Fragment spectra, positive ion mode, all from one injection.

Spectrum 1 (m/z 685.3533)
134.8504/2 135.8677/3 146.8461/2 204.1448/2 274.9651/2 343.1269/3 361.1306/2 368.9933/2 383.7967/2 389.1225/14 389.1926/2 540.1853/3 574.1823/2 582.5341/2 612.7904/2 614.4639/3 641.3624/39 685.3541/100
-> Likely formula C36H54O11 ([M+Na]+, ion C36H54NaO11+). (p = 0.76). Observed at 9.1 min.
Peaks:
389.1225 = C20H21O8+
389.1926 = C20H30NaO6+
641.3624 = C35H54NaO9+ (CO2 lost)
685.3541 = precursor

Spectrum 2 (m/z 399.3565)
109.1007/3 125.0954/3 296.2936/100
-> [M+H]+ of C23H46N2O3; probably pendecamaine, CCCCCCCCCCCCCCCC(=O)NCCC[N+](C)(C)CC(=O)[O-] or a near isomer. Class: Carboxylic acids and derivatives. (p = 0.80). Observed at 9.2 min.
Peaks:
296.2936 = C19H38NO+
Ranked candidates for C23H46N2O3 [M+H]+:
0.80 pendecamaine, CCCCCCCCCCCCCCCC(=O)NCCC[N+](C)(C)CC(=O)[O-]
0.20 other

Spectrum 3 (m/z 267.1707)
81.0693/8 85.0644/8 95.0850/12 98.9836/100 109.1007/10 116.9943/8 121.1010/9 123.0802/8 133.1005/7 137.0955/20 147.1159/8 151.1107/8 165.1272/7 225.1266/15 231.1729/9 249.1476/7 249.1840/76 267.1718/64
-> Best ion formula, uncertain: C12H28O4P+. (p = 0.56). Observed at 9.2 min.
Peaks:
81.0693 = C6H9+
85.0644 = C5H9O+
95.0850 = C7H11+
98.9836 = H4O4P+
109.1007 = C8H13+
121.1010 = C9H13+
123.0802 = C8H11O+
133.1005 = C10H13+
137.0955 = C9H13O+
147.1159 = C11H15+
151.1107 = C10H15O+
165.1272 = C11H17O+
267.1718 = precursor

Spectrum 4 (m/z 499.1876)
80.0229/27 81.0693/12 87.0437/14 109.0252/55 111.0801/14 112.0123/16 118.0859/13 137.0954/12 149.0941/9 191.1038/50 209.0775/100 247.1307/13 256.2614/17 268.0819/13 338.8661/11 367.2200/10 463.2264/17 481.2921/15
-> Fragments with one fitting formula: 137.0954 C9H13O+, 118.0859 C5H12NO2+, 111.0801 C7H11O+, 87.0437 C4H7O2+, 81.0693 C6H9+. Observed at 9.2 min.

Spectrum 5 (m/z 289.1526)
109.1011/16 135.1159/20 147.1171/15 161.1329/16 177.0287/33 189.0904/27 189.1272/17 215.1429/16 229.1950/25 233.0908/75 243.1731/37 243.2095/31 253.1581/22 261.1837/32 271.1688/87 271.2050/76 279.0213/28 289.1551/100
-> Best ion formula, uncertain: C12H27NaO4P+. Observed at 9.2 min.

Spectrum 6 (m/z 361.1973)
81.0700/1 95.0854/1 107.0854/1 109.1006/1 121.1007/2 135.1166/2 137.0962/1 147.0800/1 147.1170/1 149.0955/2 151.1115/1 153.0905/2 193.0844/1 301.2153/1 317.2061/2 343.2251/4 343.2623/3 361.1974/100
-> Best ion formula, uncertain: C19H30NaO5+. (p = 0.59). Observed at 9.3 min.
Peaks:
81.0700 = C6H9+
95.0854 = C7H11+
107.0854 = C8H11+
109.1006 = C8H13+
121.1007 = C9H13+
135.1166 = C10H15+
137.0962 = C9H13O+
147.0800 = C10H11O+
147.1170 = C11H15+
149.0955 = C10H13O+
151.1115 = C10H15O+
153.0905 = C9H13O2+
193.0844 = C11H13O3+
361.1974 = precursor

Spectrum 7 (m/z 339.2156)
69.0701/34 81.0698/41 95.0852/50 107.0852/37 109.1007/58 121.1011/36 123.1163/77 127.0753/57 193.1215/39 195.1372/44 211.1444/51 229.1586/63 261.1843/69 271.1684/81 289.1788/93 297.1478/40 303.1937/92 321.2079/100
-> Best ion formula, uncertain: C19H31O5+. (p = 0.60). Observed at 9.3 min.
Peaks:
69.0701 = C5H9+
81.0698 = C6H9+
95.0852 = C7H11+
107.0852 = C8H11+
109.1007 = C8H13+
121.1011 = C9H13+
123.1163 = C9H15+
127.0753 = C7H11O2+
193.1215 = C12H17O2+
195.1372 = C12H19O2+
229.1586 = C16H21O+
261.1843 = C17H25O2+ (C2H6O3 lost)
271.1684 = C18H23O2+ (CH8O3 lost)
289.1788 = C18H25O3+ (CH6O2 lost)
303.1937 = C19H27O3+ (2 H2O lost)

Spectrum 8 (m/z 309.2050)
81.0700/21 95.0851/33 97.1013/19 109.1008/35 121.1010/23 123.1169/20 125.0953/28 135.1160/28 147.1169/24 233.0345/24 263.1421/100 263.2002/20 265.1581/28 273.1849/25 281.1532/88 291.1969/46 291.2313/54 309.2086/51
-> Best ion formula, uncertain: C18H29O4+. Observed at 9.3 min.

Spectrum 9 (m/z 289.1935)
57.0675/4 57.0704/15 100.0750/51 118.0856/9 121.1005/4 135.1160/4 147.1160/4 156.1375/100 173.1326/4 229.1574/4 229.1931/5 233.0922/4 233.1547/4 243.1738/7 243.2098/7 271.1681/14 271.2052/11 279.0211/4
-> Fragments with one fitting formula: 156.1375 C9H18NO+, 118.0856 C5H12NO2+, 100.0750 C5H10NO+. Formula candidates: C14H29N2O2S+ (score 0.46, explains 46%). Observed at 9.3 min.

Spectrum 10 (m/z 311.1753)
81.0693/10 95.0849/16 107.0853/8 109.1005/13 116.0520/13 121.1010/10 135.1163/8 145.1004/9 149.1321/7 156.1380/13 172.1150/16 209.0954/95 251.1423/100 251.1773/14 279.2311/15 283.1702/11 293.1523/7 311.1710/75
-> Fragments with one fitting formula: 156.1380 C9H18NO+, 149.1321 C11H17+, 145.1004 C11H13+, 135.1163 C10H15+, 121.1010 C9H13+, 109.1005 C8H13+, 107.0853 C8H11+, 95.0849 C7H11+, 81.0693 C6H9+. Observed at 9.3 min.

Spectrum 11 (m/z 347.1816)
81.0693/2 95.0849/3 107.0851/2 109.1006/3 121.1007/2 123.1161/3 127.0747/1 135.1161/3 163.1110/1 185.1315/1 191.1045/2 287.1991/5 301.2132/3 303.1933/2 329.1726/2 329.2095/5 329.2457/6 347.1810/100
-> Best ion formula, uncertain: C18H28NaO5+. A better scan would help confirm this. (p = 0.69). Observed at 9.4 min.
Peaks:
81.0693 = C6H9+
95.0849 = C7H11+
107.0851 = C8H11+
109.1006 = C8H13+
121.1007 = C9H13+
123.1161 = C9H15+
127.0747 = C7H11O2+
135.1161 = C10H15+
163.1110 = C11H15O+
185.1315 = C14H17+
347.1810 = precursor
Ranked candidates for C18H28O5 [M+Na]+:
0.22 Hymeglusin, CC(=CC(=O)O)C=C(C)CC(C)CCCCC1OC(=O)C1CO
0.78 other

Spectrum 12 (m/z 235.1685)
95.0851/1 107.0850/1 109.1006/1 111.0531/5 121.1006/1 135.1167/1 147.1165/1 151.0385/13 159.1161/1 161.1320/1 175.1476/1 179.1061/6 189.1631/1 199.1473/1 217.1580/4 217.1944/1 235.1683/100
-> Likely formula C15H22O2 ([M+H]+, ion C15H23O2+). Observed at 9.4 min.

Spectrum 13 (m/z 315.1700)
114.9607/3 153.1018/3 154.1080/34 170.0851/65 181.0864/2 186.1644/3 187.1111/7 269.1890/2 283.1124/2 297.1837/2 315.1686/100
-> Fragments with one fitting formula: 154.1080 C6H12N5+, 153.1018 C8H13N2O+. Observed at 9.4 min.

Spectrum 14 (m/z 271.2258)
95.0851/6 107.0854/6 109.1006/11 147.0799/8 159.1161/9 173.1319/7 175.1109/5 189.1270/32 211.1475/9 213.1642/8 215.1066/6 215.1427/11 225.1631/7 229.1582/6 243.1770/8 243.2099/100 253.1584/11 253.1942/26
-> Best ion formula, uncertain: C16H31O3+. A better scan would help confirm this. Observed at 9.4 min.

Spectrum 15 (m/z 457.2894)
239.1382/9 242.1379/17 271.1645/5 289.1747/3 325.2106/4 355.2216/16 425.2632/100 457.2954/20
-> Best ion formula, uncertain: C23H41N2O7+. (p = 0.64). Observed at 9.5 min.
Peaks:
239.1382 = C12H19N2O3+
242.1379 = C12H20NO4+
271.1645 = C13H23N2O4+
325.2106 = C17H29N2O4+
355.2216 = C18H31N2O5+
425.2632 = C22H37N2O6+ (CH4O lost)

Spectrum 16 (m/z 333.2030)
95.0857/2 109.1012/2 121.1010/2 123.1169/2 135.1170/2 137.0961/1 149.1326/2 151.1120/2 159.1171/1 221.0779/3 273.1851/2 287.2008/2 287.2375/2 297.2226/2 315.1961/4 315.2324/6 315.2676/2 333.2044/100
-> Fragments with one fitting formula: 121.1010 C9H13+, 109.1012 C8H13+. Observed at 9.5 min.

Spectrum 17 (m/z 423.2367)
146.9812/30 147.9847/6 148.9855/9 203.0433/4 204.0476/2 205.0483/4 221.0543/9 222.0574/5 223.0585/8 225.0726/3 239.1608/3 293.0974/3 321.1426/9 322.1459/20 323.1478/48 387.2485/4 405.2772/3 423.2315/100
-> Best ion formula, uncertain: C18H39NaO7P+. The selected precursor is its M+2 isotope peak. Observed at 9.6 min.

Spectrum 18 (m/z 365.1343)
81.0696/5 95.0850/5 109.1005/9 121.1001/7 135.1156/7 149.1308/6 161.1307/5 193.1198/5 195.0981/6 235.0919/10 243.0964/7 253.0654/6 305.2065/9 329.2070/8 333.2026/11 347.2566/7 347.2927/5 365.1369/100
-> Best ion formula, uncertain: C20H22NaO5+. Observed at 9.6 min.

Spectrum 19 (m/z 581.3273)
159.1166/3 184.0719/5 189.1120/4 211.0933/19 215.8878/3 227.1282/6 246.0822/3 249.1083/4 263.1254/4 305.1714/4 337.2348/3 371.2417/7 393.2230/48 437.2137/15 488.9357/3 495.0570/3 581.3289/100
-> Best ion formula, uncertain: C29H50NaO10+. Observed at 9.6 min.
Peaks:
159.1166 = C12H15+
189.1120 = C9H17O4+
211.0933 = C9H16NaO4+
249.1083 = C12H18NaO4+
305.1714 = C16H26NaO4+
337.2348 = C20H33O4+
371.2417 = C20H35O6+
393.2230 = C20H34NaO6+
437.2137 = C21H34NaO8+
581.3289 = precursor

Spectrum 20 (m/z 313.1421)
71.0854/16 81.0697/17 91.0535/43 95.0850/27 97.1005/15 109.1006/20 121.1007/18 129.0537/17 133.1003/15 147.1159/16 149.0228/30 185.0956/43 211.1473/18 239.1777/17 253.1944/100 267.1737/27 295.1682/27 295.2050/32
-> Ion formula C19H21O4+; adduct and structure open. (p = 0.91). Observed at 9.7 min.
Peaks:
71.0854 = C5H11+
81.0697 = C6H9+
91.0535 = C7H7+
95.0850 = C7H11+
97.1005 = C7H13+
109.1006 = C8H13+
121.1007 = C9H13+
129.0537 = C6H9O3+
133.1003 = C10H13+
147.1159 = C11H15+
149.0228 = C8H5O3+
185.0956 = C13H13O+
211.1473 = C16H19+

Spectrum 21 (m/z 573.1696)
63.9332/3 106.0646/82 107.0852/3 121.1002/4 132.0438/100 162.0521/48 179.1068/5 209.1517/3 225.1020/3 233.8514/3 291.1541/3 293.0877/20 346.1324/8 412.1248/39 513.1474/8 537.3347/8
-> Tentatively O=C(Nc1ccc(Cc2ccc(NC(=O)Nc3ccccc3C(F)(F)F)cc2)cc1)Nc1ccccc1C(F)(F)F (C29H22F6N4O2, [M+H]+). Class: Benzene and substituted derivatives. (p = 0.55). Observed at 9.7 min.
Peaks:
106.0646 = C7H8N+
132.0438 = C8H6NO+
162.0521 = C7H7F3N+
179.1068 = C11H15O2+
412.1248 = C22H17F3N3O2+
513.1474 = C27H19F6N4+ (C2H4O2 lost)
Ranked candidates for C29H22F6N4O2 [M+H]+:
0.55 O=C(Nc1ccc(Cc2ccc(NC(=O)Nc3ccccc3C(F)(F)F)cc2)cc1)Nc1ccccc1C(F)(F)F
0.11 O=C(Nc1ccc(Cc2ccc(NC(=O)Nc3cccc(C(F)(F)F)c3)cc2)cc1)Nc1cccc(C(F)(F)F)c1
0.34 other

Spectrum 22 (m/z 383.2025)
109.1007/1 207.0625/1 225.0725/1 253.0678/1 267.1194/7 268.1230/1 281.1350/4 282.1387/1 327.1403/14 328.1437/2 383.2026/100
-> [M+Na]+ of C18H32O7, probably Tributyl citrate, CCCCOC(=O)CC(O)(CC(=O)OCCCC)C(=O)OCCCC. Class: Carboxylic acids and derivatives. (p = 0.86). Observed at 9.7 min.
Peaks:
109.1007 = C8H13+
207.0625 = C9H12NaO4+
253.0678 = C10H14NaO6+
267.1194 = C12H20NaO5+
281.1350 = C13H22NaO5+
327.1403 = C14H24NaO7+ (C4H8 lost)
383.2026 = precursor
Ranked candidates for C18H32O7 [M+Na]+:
0.86 Tributyl citrate, CCCCOC(=O)CC(O)(CC(=O)OCCCC)C(=O)OCCCC
0.06 tris(2-methylpropyl) 2-hydroxypropane-1,2,3-tricarboxylate, CC(C)COC(=O)CC(O)(CC(=O)OCC(C)C)C(=O)OCC(C)C
0.08 other

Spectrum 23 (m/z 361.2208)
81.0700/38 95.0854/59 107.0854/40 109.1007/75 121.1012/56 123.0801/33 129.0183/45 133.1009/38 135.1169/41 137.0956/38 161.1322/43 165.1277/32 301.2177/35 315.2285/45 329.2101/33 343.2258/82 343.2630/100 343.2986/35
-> Ion formula C18H33O7+; adduct and structure open. Class: Carboxylic acids and derivatives. A better scan would help confirm this. (p = 0.98). Observed at 9.7 min.
Peaks:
81.0700 = C6H9+
95.0854 = C7H11+
107.0854 = C8H11+
109.1007 = C8H13+
121.1012 = C9H13+
123.0801 = C8H11O+
129.0183 = C5H5O4+
133.1009 = C10H13+
135.1169 = C10H15+
137.0956 = C9H13O+
161.1322 = C12H17+
165.1277 = C11H17O+

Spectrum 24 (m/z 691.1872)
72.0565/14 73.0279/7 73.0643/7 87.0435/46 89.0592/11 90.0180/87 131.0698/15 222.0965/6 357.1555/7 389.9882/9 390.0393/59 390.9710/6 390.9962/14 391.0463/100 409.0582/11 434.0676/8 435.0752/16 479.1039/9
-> Fragments with one fitting formula: 131.0698 C6H11O3+, 89.0592 C4H9O2+, 87.0435 C4H7O2+, 73.0643 C4H9O+, 73.0279 C3H5O2+. Observed at 9.8 min.

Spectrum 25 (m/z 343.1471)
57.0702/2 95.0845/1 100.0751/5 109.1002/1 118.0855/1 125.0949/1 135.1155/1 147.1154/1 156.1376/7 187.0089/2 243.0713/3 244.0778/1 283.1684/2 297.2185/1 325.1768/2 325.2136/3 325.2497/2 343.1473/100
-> Fragments with one fitting formula: 156.1376 C9H18NO+, 118.0855 C5H12NO2+, 109.1002 C8H13+, 100.0751 C5H10NO+, 57.0702 C4H9+. Observed at 9.8 min.

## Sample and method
Source given for the study: environmental samples
Instrument: LTQ Orbitrap Elite
Study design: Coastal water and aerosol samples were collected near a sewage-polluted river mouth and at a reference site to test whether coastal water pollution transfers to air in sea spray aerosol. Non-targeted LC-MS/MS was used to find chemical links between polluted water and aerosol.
Material: sea spray aerosol on filter
Dataset: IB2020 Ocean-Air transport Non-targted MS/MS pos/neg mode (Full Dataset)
